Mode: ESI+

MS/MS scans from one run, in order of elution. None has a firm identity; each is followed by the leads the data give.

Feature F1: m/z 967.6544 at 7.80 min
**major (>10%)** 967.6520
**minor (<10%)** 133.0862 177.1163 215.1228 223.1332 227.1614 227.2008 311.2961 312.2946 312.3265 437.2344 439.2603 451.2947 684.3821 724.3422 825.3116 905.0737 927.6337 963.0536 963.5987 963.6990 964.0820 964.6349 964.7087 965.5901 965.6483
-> Tentative composition C48H96NaO17+. This ion alone may not settle the call.

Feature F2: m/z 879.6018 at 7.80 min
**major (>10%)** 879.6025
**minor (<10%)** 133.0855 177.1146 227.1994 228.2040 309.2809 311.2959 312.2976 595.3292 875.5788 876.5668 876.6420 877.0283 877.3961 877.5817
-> Tentative composition C44H88NaO15+. This ion alone may not settle the call.

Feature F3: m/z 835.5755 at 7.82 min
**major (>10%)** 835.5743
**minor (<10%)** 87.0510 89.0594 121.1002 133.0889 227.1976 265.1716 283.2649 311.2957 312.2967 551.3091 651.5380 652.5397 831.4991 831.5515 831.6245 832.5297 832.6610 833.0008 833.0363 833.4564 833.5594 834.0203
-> Tentative composition C42H84NaO14+. This ion alone may not settle the call.

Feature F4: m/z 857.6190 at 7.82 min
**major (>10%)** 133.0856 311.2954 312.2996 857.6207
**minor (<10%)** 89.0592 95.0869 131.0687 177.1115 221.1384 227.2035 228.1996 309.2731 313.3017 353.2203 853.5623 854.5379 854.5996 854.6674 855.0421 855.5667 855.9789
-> Tentative composition C44H89O15+. This ion alone may not settle the call.

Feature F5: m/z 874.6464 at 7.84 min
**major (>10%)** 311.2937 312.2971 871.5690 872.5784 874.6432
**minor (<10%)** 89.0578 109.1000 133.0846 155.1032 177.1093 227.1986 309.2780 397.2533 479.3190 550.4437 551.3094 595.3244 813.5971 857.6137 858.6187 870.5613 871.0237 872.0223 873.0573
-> C44H92NO15+; most likely C44H88O15 as [M+NH4]+. No structure assigned. This scan alone may not settle the call. Estimated probability 0.83.
Possible structures for C44H88O15 [M+NH4]+ (probability): CCCCCCCCCCCCCCCCCC(=O)OCCOCCOCCOCCOCCOCCOCCOCCOCCOCCOCCOCCOCCO (in silico): 0.17; something else: 0.83
Peak assignments: 309.2780: C20H37O2+; 311.2937: C20H39O2+; 874.6432: C44H92NO15+ precursor

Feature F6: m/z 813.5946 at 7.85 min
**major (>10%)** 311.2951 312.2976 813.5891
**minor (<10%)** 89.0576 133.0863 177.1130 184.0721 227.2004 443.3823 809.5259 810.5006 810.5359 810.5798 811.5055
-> [M+H]+ of C42H84O14; a weak lead is CCCCCCCCCCCCCCCCCC(=O)OCCOCCOCCOCCOCCOCCOCCOCCOCCOCCOCCOCCO or something close to it. This scan alone may not settle the call. Estimated probability 0.54.
Possible structures for C42H84O14 [M+H]+ (probability): CCCCCCCCCCCCCCCCCC(=O)OCCOCCOCCOCCOCCOCCOCCOCCOCCOCCOCCOCCO: 0.54; CCCCCCCCC(CCCCCCCC)C(=O)OCCOCCOCCOCCOCCOCCOCCOCCOCCOCCOCCOCCO: 0.03; something else: 0.43
Peak assignments: 133.0863: C6H13O3+; 311.2951: C20H39O2+; 813.5891: C42H85O14+ precursor

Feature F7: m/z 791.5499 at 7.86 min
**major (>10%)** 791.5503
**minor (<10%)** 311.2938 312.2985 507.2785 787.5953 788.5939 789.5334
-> Tentative composition C40H80NaO13+. This ion alone may not settle the call.

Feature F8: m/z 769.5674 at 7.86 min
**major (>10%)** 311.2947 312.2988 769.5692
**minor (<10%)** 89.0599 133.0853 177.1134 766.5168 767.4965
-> C40H81O13+; most likely C40H80O13 as [M+H]+. No structure assigned. This scan alone may not settle the call. Estimated probability 0.81.
Possible structures for C40H80O13 [M+H]+ (probability): CCCCCCCCCCCCCCCCCC(=O)OCCOCCOCCOCCOCCOCCOCCOCCOCCOCCOCCO: 0.38; something else: 0.62
Peak assignments: 89.0599: C4H9O2+; 311.2947: C20H39O2+; 769.5692: C40H81O13+ precursor

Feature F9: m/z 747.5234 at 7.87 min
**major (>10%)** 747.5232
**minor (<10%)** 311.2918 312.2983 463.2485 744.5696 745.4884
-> Tentative composition C38H76NaO12+. This scan alone may not settle the call.

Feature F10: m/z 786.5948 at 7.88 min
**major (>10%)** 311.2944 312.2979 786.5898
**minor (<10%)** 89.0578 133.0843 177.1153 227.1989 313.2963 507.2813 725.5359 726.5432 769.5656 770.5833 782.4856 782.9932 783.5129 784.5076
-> Tentative composition C40H84NO13+. This ion alone may not settle the call. Estimated probability 0.81.
Peak assignments: 311.2944: C20H39O2+; 786.5898: C40H84NO13+ precursor

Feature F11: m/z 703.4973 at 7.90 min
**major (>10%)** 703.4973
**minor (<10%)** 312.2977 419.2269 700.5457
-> Composition C36H72NaO11+; not identified further. This scan alone may not settle the call.

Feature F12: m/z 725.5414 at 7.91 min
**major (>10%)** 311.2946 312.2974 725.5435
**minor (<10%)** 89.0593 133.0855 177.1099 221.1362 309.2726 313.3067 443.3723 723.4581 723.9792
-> Tentative composition C38H77O12+. This ion alone may not settle the call. Estimated probability 0.73.
Peak assignments: 89.0593: C4H9O2+; 133.0855: C6H13O3+; 311.2946: C20H39O2+; 725.5435: C38H77O12+ precursor

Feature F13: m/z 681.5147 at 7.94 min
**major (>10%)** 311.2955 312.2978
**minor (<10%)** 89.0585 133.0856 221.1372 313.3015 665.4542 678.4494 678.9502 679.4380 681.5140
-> Tentative composition C36H73O11+. This scan alone may not settle the call.

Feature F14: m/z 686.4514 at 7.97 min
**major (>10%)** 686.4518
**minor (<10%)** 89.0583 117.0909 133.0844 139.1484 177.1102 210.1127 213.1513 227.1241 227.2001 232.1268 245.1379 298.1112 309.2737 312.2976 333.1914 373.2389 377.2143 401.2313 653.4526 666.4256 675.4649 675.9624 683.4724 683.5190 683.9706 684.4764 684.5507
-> By mass alone: 139.1484 C10H19+, 117.0909 C6H13O2+.

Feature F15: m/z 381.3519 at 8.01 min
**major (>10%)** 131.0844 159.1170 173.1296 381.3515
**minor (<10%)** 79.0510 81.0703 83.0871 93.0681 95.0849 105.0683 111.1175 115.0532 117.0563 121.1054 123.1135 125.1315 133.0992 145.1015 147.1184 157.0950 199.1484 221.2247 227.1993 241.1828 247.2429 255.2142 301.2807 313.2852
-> Tentative composition C28H45+.

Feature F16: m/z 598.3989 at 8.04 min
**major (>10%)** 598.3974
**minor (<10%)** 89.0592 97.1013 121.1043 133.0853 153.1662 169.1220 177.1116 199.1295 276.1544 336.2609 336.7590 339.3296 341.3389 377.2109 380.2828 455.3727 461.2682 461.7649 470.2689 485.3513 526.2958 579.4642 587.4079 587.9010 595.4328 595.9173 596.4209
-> By mass alone: 169.1220 C10H17O2+, 97.1013 C7H13+, 89.0592 C4H9O2+. Often a marker: 89.0592 (polyethylene glycol unit); isomers are possible.

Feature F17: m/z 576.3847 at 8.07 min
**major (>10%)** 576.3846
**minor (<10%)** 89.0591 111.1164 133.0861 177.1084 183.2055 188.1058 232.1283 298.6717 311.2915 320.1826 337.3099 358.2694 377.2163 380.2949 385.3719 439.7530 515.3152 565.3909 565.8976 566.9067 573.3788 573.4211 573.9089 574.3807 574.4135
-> By mass alone: 133.0861 C6H13O3+, 111.1164 C8H15+, 89.0591 C4H9O2+. Often a marker: 133.0861 (polyethylene glycol unit), 89.0591 (polyethylene glycol unit); isomers are possible.

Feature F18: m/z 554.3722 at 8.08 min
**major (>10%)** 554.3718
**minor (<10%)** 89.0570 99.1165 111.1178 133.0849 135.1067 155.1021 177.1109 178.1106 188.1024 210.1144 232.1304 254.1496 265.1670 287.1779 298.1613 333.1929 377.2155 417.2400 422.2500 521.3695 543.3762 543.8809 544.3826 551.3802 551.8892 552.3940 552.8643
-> By mass alone: 99.1165 C7H15+.

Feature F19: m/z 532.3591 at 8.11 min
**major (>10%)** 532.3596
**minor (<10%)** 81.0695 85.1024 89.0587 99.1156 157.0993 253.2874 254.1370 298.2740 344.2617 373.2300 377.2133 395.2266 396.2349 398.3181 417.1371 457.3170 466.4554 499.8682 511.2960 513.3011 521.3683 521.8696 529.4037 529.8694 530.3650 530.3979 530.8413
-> By mass alone: 81.0695 C6H9+.
